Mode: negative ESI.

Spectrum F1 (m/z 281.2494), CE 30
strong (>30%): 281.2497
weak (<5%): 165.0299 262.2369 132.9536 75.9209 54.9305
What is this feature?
Tentative composition C18H33O2-. Eluted at 668 s.

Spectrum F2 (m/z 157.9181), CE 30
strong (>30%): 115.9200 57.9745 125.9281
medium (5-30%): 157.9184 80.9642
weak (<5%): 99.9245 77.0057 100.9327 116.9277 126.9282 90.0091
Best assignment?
Likely inorganic or metal-containing ion. Estimated probability 0.80. The spectrum may be mixed. Eluted at 672 s.

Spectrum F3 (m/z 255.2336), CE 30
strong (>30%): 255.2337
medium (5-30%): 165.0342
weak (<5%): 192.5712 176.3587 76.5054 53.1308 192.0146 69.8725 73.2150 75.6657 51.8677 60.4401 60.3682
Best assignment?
Tentative composition C16H31O2-. A better scan would help confirm this. Eluted at 667 s.

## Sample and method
Organism: Homo sapiens
Acquired on: Thermo Q Exactive Orbitrap
Method: negative mode, reversed phase
Material: cultured cells
Time: 24 h
Strain: T24 bladder cancer cell line
Sample: sample source: T24 cells; treatment: Hypoxia plus glucose restriction
Data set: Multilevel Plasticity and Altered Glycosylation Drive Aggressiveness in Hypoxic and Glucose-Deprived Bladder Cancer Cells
